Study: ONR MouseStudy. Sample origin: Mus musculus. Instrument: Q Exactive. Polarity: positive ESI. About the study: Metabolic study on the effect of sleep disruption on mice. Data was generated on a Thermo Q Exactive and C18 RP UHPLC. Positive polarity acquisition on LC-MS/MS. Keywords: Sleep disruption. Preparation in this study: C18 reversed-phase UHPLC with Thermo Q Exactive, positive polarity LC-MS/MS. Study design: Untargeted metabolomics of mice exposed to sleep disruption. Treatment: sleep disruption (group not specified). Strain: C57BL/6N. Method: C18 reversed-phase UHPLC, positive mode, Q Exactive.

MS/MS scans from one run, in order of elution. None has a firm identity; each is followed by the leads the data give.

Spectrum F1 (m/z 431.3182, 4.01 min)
- 81.0701 (0.32) = C6H9+,
- 93.0700 (0.20) = C7H9+,
- 95.0855 (0.46) = C7H11+,
- 105.0698 (0.20) = C8H9+,
- 107.0857 (0.25) = C8H11+,
- 109.1013 (0.28) = C8H13+,
- 119.0856 (0.20) = C9H11+,
- 121.1011 (0.34),
- 123.0439 (0.56) = C7H7O2+,
- 126.0219 (0.34),
- 131.0855 (0.15) = C10H11+,
- 133.1010 (0.18),
- 138.0546 (0.22),
- 145.1012 (0.25) = C11H13+,
- 147.1168 (0.28) = C11H15+,
- 149.0598 (0.28) = C9H9O2+,
- 159.1169 (0.38) = C12H15+,
- 161.1324 (0.27) = C12H17+,
- 163.0751 (0.29) = C10H11O2+,
- 173.1320 (0.22) = C13H17+,
- 187.1484 (0.16) = C14H19+,
- 213.1635 (0.17) = C16H21+,
- 255.2096 (0.20) = C19H27+ loss of C8H16O4,
- 331.2265 (0.27) = C21H31O3+ loss of C6H12O,
- 395.2973 (0.18),
- 413.1953 (0.21),
- 413.3047 (1.00) = C27H41O3+ loss of H2O,
- 414.3072 (0.34)
Assignment: Tentative composition C27H43O4+. This scan alone may not settle the call. (p = 0.84)

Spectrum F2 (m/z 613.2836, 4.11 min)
- 95.0856 (0.05) = C7H11+,
- 107.0855 (0.09) = C8H11+,
- 109.1012 (0.04) = C8H13+,
- 126.0218 (0.36) = C2H8NO3S+,
- 140.0681 (0.11),
- 159.1168 (0.10) = C12H15+,
- 199.1479 (0.10) = C15H19+,
- 208.0636 (0.18) = C7H14NO4S+,
- 209.1329 (0.13),
- 227.1436 (0.14) = C16H19O+,
- 319.2398 (0.14),
- 320.2450 (0.08),
- 337.2525 (0.38),
- 338.2558 (0.12),
- 462.2668 (1.00) = C22H40NO9+ loss of C4H9NOS2,
- 463.2684 (0.29),
- 480.2776 (0.32) = C22H42NO10+ loss of C4H7NS2,
- 481.2786 (0.14),
- 498.2900 (0.13) = C23H48NO6S2+ loss of C3HNO4,
- 499.2875 (0.04),
- 573.2718 (0.04),
- 591.2817 (0.10)
Assignment: [M+NH4]+ of C26H45NO10S2; a weak lead is 3-Sulfocholyltaurine, CC(CCC(=O)NCCS(=O)(=O)O)C1CCC2C3C(O)CC4CC(OS(=O)(=O)O)CCC4(C)C3CC(O)C12C or something close to it. Class: Steroids and steroid derivatives. (p = 0.52).
Ranked candidates for C26H45NO10S2 [M+NH4]+: 3-Sulfocholyltaurine, CC(CCC(=O)NCCS(=O)(=O)O)C1CCC2C3C(O)CC4CC(OS(=O)(=O)O)CCC4(C)C3CC(O)C12C (0.28); CC(CCC(=O)NCCS(=O)(=O)O)C1CCC2C3C(OS(=O)(=O)O)CC4CC(O)CCC4(C)C3CC(O)C12C (0.14); CC(CCC(=O)NCCS(=O)(=O)O)C1CCC2C3C(O)CC4CC(O)CCC4(C)C3CC(OS(=O)(=O)O)C12C (in silico) (0.03); something else (0.55)

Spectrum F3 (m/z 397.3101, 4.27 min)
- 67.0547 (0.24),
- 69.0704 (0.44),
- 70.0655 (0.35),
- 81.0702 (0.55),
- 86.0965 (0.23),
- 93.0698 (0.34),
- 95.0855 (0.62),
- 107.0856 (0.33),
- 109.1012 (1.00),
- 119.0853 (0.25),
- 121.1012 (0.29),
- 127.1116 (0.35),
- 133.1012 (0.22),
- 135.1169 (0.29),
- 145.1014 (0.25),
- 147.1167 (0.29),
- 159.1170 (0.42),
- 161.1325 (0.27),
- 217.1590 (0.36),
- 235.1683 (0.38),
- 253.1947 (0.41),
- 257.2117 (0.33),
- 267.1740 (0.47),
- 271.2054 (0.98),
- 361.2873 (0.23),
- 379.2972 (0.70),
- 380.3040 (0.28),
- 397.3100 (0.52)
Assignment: Fragments with one fitting formula: 161.1325 C12H17+, 159.1170 C12H15+, 147.1167 C11H15+, 145.1014 C11H13+, 135.1169 C10H15+, 119.0853 C9H11+, 109.1012 C8H13+, 107.0856 C8H11+, 95.0855 C7H11+, 93.0698 C7H9+, 86.0965 C5H12N+, 81.0702 C6H9+, 70.0655 C4H8N+, 69.0704 C5H9+, 67.0547 C5H7+.
